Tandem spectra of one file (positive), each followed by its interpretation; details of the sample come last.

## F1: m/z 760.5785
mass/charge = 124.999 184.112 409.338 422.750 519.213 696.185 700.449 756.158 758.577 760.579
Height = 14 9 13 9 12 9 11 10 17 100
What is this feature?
Best ion formula, uncertain: C42H83NO8P+. Eluted at 18.0 min.

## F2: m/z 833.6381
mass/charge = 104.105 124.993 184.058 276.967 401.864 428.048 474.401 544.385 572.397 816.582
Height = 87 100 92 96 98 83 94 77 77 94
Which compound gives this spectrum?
Best ion formula, uncertain: C47H91N2NaO6P+. Another ion of the same compound would help confirm this. Eluted at 18.2 min.

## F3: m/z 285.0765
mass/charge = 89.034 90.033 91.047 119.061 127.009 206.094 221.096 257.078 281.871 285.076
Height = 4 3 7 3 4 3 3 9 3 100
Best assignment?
Best ion formula, uncertain: C16H14ClN2O+. Eluted at 18.2 min.

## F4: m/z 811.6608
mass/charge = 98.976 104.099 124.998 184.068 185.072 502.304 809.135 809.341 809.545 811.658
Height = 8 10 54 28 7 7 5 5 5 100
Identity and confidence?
Best ion formula, uncertain: C47H92N2O6P+. Eluted at 18.5 min.

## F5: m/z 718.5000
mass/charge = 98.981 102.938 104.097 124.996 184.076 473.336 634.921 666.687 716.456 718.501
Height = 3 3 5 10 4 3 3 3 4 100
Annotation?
Best ion formula, uncertain: C38H73NO9P+. Eluted at 18.7 min.

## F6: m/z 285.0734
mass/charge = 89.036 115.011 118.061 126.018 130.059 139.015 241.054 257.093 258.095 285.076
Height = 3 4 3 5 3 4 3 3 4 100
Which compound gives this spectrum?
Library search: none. Formula: undetermined. Mass differences fit C6H10O4 to 139.015. By mass alone: 126.018 C5H4NO3+. Eluted at 18.8 min.

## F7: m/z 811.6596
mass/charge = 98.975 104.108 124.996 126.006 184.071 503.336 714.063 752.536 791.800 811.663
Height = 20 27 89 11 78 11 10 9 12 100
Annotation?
Best ion formula, uncertain: C47H92N2O6P+. This scan alone may not settle the call. (p = 0.67). Eluted at 18.9 min.
Peaks: 811.663 = C47H92N2O6P+ precursor; 184.071 = C5H15NO4P+; 104.108 = C5H14NO+

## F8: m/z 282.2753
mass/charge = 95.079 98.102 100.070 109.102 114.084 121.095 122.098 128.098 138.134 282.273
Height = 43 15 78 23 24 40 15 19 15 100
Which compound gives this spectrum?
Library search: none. Formula: undetermined. Eluted at 19.0 min.

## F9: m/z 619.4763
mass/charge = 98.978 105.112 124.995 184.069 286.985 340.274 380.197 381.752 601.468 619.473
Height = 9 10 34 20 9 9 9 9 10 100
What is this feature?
Best ion formula, uncertain: C33H68N2O6P+. Eluted at 19.1 min.

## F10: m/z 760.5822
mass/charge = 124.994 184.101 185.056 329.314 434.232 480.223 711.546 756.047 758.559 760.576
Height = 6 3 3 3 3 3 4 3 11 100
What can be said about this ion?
Best ion formula, uncertain: C42H83NO8P+. Eluted at 19.1 min.

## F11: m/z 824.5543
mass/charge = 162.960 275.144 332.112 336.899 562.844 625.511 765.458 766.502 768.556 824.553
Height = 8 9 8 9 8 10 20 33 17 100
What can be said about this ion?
Best ion formula, uncertain: C44H84KNO8P+. Another ion of the same compound would help confirm this. Eluted at 19.3 min.

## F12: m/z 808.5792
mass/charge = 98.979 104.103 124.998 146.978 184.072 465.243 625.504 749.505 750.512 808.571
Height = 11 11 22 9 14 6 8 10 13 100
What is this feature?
The ion is C44H84NNaO8P+. Another ion of the same compound would help confirm this. Eluted at 19.6 min.

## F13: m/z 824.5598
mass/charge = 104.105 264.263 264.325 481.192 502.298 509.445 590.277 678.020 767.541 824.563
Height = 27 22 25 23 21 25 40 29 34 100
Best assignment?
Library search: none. Formula: undetermined. By mass alone: 104.105 C5H14NO+. Possible markers: 104.105 (choline). Eluted at 19.6 min.

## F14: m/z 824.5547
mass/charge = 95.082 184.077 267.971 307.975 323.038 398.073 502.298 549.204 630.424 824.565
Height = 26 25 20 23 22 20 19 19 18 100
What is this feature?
Best ion formula, uncertain: C44H84KNO8P+. Another ion of the same compound would help confirm this. Eluted at 19.6 min.

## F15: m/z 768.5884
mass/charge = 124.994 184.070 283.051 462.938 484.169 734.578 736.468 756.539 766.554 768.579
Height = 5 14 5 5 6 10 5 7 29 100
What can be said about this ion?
Best ion formula, uncertain: C44H83NO7P+. Eluted at 19.7 min.

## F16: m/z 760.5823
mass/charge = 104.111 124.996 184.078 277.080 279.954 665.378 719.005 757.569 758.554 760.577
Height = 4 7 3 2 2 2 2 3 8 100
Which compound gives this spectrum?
The ion is C42H83NO8P+. Eluted at 19.8 min.

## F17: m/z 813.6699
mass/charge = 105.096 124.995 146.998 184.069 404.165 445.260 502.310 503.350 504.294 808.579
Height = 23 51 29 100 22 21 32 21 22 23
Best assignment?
Best ion formula, uncertain: C47H92N2O6P+. The selected precursor is its M+2 isotope peak. Eluted at 19.9 min.

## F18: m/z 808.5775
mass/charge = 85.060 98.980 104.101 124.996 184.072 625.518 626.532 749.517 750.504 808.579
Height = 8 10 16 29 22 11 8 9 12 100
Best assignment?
Best ion formula, uncertain: C46H83NO8P+. This scan alone may not settle the call. Eluted at 20.1 min.

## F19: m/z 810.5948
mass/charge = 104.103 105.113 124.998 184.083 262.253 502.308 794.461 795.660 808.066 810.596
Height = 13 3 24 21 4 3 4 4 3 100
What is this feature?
Likely the lipid PC 38:4 (C46H84NO8P, [M+H]+). (p = 0.74). Eluted at 20.2 min.
Peaks: 810.596 = C46H85NO8P+ precursor; 262.253 = C18H32N+; 124.998 = C2H6O4P+

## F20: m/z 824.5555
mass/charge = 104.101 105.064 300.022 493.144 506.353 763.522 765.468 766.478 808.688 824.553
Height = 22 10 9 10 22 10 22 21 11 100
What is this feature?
Best ion formula, uncertain: C44H84KNO8P+. Another ion of the same compound would help confirm this. Eluted at 20.2 min.

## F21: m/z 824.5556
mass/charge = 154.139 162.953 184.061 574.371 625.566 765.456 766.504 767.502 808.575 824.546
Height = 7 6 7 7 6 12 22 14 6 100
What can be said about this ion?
Best ion formula, uncertain: C44H84KNO8P+. Another ion of the same compound would help confirm this. Eluted at 20.3 min.

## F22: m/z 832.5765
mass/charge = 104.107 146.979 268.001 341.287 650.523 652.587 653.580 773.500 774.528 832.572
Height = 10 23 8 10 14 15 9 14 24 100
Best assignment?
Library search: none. Formula: undetermined. Mass differences fit C3H9N to 773.500. By mass alone: 104.107 C5H14NO+. Possible markers: 104.107 (choline). Eluted at 20.3 min.

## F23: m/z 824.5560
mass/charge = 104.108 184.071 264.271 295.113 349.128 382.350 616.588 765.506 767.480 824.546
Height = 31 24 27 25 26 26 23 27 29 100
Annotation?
Best ion formula, uncertain: C44H84KNO8P+. Another ion of the same compound would help confirm this. Eluted at 20.9 min.

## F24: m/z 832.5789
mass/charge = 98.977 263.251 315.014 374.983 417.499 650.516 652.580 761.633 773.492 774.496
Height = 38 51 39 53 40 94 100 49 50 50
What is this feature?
Best ion formula, uncertain: C48H83NO8P+. This scan alone may not settle the call. Eluted at 21.3 min.

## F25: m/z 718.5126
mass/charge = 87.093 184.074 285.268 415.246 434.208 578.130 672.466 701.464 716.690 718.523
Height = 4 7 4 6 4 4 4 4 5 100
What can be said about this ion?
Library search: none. Formula: undetermined. Mass differences fit C2H6O to 672.466. Eluted at 21.5 min.

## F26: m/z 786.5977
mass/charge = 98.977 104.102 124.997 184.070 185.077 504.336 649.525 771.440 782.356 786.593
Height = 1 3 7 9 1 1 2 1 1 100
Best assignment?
The ion is C44H85NO8P+. Eluted at 21.8 min.

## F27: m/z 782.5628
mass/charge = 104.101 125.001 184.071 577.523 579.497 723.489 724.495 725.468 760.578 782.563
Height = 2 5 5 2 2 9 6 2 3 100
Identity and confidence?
A weak lead: PC 34:1, C42H82NO8P, [M+Na]+. (p = 0.61). Eluted at 21.8 min.
Peaks: 782.563 = C42H82NNaO8P+ precursor; 723.489 = C39H73NaO8P+ loss of C3H9N

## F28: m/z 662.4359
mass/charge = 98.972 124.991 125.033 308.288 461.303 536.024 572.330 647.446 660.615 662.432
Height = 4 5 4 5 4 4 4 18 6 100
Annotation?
Best ion formula, uncertain: C34H65NO9P+. Eluted at 22.1 min.

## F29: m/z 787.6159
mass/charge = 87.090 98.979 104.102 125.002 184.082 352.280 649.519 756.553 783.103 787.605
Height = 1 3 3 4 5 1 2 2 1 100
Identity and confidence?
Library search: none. Formula: undetermined. By mass alone: 87.090 C4H11N2+. Eluted at 22.1 min.

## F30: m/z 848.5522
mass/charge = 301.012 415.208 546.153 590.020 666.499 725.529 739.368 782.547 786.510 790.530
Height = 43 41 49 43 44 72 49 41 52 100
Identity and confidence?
The ion is C46H84KNO8P+. Another ion of the same compound would help confirm this. Eluted at 22.2 min.

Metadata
Organism: Homo sapiens
Acquired on: micrOTOF-Q II
Preparation in this study: Venous blood extracted with acetonitrile-methanol (1:1); reverse phase C18 LC, electrospray positive mode on a micrOTOF-Q II.
Method: reverse phase C18, ESI positive, micrOTOF-Q II
Clinical group: COVID-19 (SARS-CoV-2), hospitalized
Extract: acetonitrile-methanol (1:1)
Material: blood
Project: Randomized clinical trial for the treatment of moderate to severe cases of the disease caused by the new coronavirus-2019 with chloroquine and placebo versus chloroquine and colchicine
